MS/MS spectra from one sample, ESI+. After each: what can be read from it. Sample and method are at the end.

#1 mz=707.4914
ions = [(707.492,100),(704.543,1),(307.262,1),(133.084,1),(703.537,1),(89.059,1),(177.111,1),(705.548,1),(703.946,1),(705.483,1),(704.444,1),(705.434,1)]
Tentative composition C35H72NaO12+. This ion alone may not settle the call. Eluted at 6.6 min.

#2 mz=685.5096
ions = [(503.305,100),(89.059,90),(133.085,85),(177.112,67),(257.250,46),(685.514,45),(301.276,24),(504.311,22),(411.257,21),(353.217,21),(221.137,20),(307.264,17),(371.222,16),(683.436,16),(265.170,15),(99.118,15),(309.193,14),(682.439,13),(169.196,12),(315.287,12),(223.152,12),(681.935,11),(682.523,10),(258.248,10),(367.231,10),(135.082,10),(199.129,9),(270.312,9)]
Tentative composition C35H73O12+. Likely class: Organooxygen compounds. Confidence 0.66. Eluted at 6.6 min.
Assigned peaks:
  89.059 C4H9O2+
  307.264 C20H35O2+
  353.217 C16H33O8+
  367.231 C17H35O8+
  371.222 C23H31O4+
  411.257 C19H39O9+
  503.305 C22H47O12+ (C13H26 lost)
  685.514 precursor
Ranked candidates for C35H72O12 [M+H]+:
  CCCCCCCCCCCCCOCCOCCOCCOCCOCCOCCOCCOCCOCCOCCOCCO, p=0.21
  none of these, p=0.79

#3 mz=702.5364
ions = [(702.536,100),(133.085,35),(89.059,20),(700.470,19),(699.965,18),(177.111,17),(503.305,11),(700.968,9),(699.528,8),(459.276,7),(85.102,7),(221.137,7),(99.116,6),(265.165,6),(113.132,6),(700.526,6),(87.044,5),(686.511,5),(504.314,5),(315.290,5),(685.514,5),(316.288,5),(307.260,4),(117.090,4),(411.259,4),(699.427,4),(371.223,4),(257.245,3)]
[M+NH4]+ of C35H72O12; a weak lead is CCCCCCCCCCCCCOCCOCCOCCOCCOCCOCCOCCOCCOCCOCCOCCO or something close to it. Confidence 0.51. Eluted at 6.6 min.
Assigned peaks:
  87.044 C4H7O2+
  89.059 C4H9O2+
  99.116 C7H15+
  113.132 C8H17+
  117.090 C6H13O2+
  221.137 C10H21O5+
  265.165 C12H25O6+
  315.290 C19H39O3+
  503.305 C22H47O12+ (C13H29N lost)
  702.536 precursor
Ranked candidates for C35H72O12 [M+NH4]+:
  CCCCCCCCCCCCCOCCOCCOCCOCCOCCOCCOCCOCCOCCOCCOCCO, p=0.38
  CC(C)CCCCCCCCCCOCCOCCOCCOCCOCCOCCOCCOCCOCCOCCOCCO, p=0.04
  CCCCCCCOCCOCCOCCOCCOCCOCCOCCOCCOCCOCCOCCOCCCCCC, p=0.03
  none of these, p=0.55

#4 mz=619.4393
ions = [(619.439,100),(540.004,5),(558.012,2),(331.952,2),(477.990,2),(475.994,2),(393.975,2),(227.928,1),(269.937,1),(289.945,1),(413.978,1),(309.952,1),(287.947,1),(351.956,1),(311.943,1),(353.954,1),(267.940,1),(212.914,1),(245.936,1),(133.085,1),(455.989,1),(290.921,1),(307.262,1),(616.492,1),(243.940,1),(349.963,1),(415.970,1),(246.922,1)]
The ion is C31H64NaO10+. This ion alone may not settle the call. Eluted at 6.6 min.

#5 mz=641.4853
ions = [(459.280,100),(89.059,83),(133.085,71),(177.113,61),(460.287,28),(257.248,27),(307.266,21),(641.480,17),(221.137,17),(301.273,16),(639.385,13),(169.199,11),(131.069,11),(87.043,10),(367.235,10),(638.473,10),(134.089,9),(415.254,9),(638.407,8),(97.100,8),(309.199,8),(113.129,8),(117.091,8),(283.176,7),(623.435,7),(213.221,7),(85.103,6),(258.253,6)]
Ion C33H69O11+, likely [M+H]+ of C33H68O11; structure open. Likely class: Organooxygen compounds. A better scan would help confirm this. Confidence 0.88. Eluted at 6.6 min.
Assigned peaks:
  87.043 C4H7O2+
  89.059 C4H9O2+
  117.091 C6H13O2+
  213.221 C14H29O+
  221.137 C10H21O5+
  301.273 C18H37O3+
  415.254 C18H39O10+
  459.280 C20H43O11+ (C13H26 lost)
  641.480 precursor
Ranked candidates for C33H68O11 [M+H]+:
  C13-Alcohol-10-ethoxylate, CCCCCCCCCCCCCOCCOCCOCCOCCOCCOCCOCCOCCOCCOCCO, p=0.27
  none of these, p=0.73

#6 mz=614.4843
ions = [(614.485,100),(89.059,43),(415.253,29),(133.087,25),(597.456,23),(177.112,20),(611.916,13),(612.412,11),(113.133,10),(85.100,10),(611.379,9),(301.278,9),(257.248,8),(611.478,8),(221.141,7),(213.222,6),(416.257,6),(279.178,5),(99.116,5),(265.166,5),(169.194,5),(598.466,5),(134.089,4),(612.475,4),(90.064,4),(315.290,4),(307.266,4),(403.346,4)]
[M+NH4]+ of C31H64O10; a weak lead is CCCCCCCCCCCCCOCCOCCOCCOCCOCCOCCOCCOCCOCCO or something close to it. Likely class: Organooxygen compounds. Confidence 0.50. Eluted at 6.6 min.
Assigned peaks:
  85.100 C6H13+
  89.059 C4H9O2+
  99.116 C7H15+
  113.133 C8H17+
  169.194 C12H25+
  213.222 C14H29O+
  221.141 C13H19NO2+•
  315.290 C19H39O3+
  415.253 C18H39O10+ (C13H29N lost)
  597.456 C31H65O10+ (NH3 lost)
  614.485 precursor
Ranked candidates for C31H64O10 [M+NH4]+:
  CCCCCCCCCCCCCOCCOCCOCCOCCOCCOCCOCCOCCOCCO, p=0.37
  CC(C)CCCCCCCCCCOCCOCCOCCOCCOCCOCCOCCOCCOCCO, p=0.06
  CCCCCCCCCCC(C)COCCOCCOCCOCCOCCOCCOCCOCCOCCO, p=0.04
  none of these, p=0.53

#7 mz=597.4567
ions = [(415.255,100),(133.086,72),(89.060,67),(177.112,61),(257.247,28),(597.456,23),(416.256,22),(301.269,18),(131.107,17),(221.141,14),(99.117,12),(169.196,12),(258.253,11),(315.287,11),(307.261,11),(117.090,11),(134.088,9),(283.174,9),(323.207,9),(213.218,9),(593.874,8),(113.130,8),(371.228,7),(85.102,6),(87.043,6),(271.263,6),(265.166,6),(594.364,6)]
Ion C31H65O10+, likely [M+H]+ of C31H64O10; structure open. Confidence 0.78. Eluted at 6.6 min.
Assigned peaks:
  87.043 C4H7O2+
  89.060 C4H9O2+
  99.117 C7H15+
  117.090 C6H13O2+
  131.107 C7H15O2+
  169.196 C12H25+
  257.247 C16H33O2+
  271.263 C17H35O2+
  283.174 C12H27O7+
  371.228 C16H35O9+
  597.456 precursor
Ranked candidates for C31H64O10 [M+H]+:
  CCCCCCCCCCCCCOCCOCCOCCOCCOCCOCCOCCOCCOCCO, p=0.34
  CCCCCCCCCCC(C)COCCOCCOCCOCCOCCOCCOCCOCCOCCO, p=0.04
  CC(C)CCCCCCCCCCOCCOCCOCCOCCOCCOCCOCCOCCOCCO, p=0.04
  CCCCCCCC(CCCCC)OCCOCCOCCOCCOCCOCCOCCOCCOCCO, p=0.03
  none of these, p=0.55

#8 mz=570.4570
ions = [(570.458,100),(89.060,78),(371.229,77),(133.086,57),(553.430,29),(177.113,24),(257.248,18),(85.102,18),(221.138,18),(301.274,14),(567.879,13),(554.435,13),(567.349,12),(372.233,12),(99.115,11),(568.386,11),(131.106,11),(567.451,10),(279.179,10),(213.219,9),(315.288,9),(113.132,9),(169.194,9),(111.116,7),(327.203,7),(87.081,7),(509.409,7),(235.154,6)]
Ion C29H64NO9+, likely [M+NH4]+ of C29H60O9; structure open. Confidence 0.75. Eluted at 6.7 min.
Assigned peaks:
  85.102 C6H13+
  89.060 C4H9O2+
  111.116 C8H15+
  113.132 C8H17+
  131.106 C7H15O2+
  169.194 C12H25+
  221.138 C10H21O5+
  235.154 C11H23O5+
  257.248 C16H33O2+
  279.179 C13H27O6+
  301.274 C18H37O3+
  553.430 C29H61O9+ (NH3 lost)
  570.458 precursor
Ranked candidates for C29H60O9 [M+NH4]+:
  CCCCCCCCCCCCCOCCOCCOCCOCCOCCOCCOCCOCCO, p=0.21
  none of these, p=0.79

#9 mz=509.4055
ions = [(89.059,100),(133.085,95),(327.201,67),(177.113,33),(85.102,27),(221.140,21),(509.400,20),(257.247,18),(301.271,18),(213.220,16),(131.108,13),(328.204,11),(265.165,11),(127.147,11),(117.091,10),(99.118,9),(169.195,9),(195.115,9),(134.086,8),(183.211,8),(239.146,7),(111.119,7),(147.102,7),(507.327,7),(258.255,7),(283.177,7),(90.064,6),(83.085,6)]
Ion C27H57O8+, likely [M+H]+ of C27H56O8; structure open. Confidence 0.85. Eluted at 6.7 min.
Assigned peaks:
  83.085 C6H11+
  85.102 C6H13+
  117.091 C6H13O2+
  169.195 C12H25+
  183.211 C13H27+
  213.220 C14H29O+
  257.247 C16H33O2+
  265.165 C12H25O6+
  327.201 C14H31O8+ (C13H26 lost)
  509.400 precursor
Ranked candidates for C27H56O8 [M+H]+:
  CCCCCCCCCCCCCOCCOCCOCCOCCOCCOCCOCCO, p=0.27
  CC(C)CCCCCCCCCCOCCOCCOCCOCCOCCOCCOCCO, p=0.11
  none of these, p=0.62

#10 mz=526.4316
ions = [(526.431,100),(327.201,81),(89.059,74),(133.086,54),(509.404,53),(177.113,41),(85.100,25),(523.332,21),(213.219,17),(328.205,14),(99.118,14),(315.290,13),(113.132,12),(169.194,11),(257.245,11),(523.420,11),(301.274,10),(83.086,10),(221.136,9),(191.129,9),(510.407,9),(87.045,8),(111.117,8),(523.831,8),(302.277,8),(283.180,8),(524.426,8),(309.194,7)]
Tentative composition C27H60NO8+. Confidence 0.58. Eluted at 6.7 min.
Assigned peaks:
  83.086 C6H11+
  85.100 C6H13+
  87.045 C4H7O2+
  99.118 C7H15+
  111.117 C8H15+
  113.132 C8H17+
  169.194 C12H25+
  327.201 C14H31O8+ (C13H29N lost)
  509.404 C27H57O8+ (NH3 lost)
  526.431 precursor

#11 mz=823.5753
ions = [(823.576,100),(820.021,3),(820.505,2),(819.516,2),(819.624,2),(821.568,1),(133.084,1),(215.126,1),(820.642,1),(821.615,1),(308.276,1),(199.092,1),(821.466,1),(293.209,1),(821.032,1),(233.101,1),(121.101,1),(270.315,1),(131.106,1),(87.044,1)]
Low-mass fragments fit 131.106 C7H15O2+, 121.101 C9H13+, 87.044 C4H7O2+. Eluted at 6.7 min.

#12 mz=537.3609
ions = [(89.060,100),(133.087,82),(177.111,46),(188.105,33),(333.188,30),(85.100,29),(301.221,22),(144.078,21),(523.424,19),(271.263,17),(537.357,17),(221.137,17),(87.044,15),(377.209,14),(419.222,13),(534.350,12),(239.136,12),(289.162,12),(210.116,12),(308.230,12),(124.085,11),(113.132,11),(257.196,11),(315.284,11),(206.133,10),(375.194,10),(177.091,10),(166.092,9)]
Low-mass fragments fit 113.132 C8H17+, 89.060 C4H9O2+, 87.044 C4H7O2+. Commonly read as 89.060 (polyethylene glycol unit), though other structures fit. Eluted at 6.7 min.

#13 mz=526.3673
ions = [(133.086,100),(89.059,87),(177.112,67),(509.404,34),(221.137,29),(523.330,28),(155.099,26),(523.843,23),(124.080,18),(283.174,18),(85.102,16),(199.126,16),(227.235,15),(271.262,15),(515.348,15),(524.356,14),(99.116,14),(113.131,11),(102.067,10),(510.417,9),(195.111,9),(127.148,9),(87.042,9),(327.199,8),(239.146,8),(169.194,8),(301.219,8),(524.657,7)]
Low-mass fragments fit 169.194 C12H25+, 127.148 C9H19+, 89.059 C4H9O2+. Commonly read as 89.059 (polyethylene glycol unit), though other structures fit. Eluted at 6.7 min.

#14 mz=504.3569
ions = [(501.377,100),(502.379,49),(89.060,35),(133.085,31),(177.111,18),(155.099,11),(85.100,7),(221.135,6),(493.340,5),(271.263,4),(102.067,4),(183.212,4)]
Low-mass fragments fit 89.060 C4H9O2+. Commonly read as 89.060 (polyethylene glycol unit), though other structures fit. Eluted at 6.8 min.

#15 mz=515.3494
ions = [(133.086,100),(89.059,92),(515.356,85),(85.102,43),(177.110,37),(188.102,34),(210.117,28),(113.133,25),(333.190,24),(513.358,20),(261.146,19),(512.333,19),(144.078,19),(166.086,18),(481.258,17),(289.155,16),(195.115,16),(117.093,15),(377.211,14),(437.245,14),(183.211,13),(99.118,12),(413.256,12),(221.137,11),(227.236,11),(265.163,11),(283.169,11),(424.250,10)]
Low-mass fragments fit 113.133 C8H17+, 89.059 C4H9O2+. Commonly read as 89.059 (polyethylene glycol unit), though other structures fit. Eluted at 6.8 min.

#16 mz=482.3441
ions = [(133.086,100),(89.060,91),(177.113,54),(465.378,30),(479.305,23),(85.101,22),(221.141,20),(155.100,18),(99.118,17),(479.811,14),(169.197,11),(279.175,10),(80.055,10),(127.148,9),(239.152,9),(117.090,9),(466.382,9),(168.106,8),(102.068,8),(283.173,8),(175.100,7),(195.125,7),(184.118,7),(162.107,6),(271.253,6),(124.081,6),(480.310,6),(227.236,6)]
Low-mass fragments fit 127.148 C9H19+, 89.060 C4H9O2+, 85.101 C6H13+. Commonly read as 89.060 (polyethylene glycol unit), though other structures fit. Eluted at 6.8 min.

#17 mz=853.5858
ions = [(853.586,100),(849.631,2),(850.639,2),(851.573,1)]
Tentative composition C42H86NaO15+. This ion alone may not settle the call. Eluted at 6.8 min.

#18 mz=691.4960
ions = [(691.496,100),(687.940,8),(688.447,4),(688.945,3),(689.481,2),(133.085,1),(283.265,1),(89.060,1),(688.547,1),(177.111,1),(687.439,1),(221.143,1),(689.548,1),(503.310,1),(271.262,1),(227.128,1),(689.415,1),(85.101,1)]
Low-mass fragments fit 89.060 C4H9O2+, 85.101 C6H13+. Commonly read as 89.060 (polyethylene glycol unit), though other structures fit. Eluted at 6.8 min.

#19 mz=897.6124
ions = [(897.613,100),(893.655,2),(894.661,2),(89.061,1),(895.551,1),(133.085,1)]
Tentative composition C44H90NaO16+. This ion alone may not settle the call. Eluted at 6.8 min.
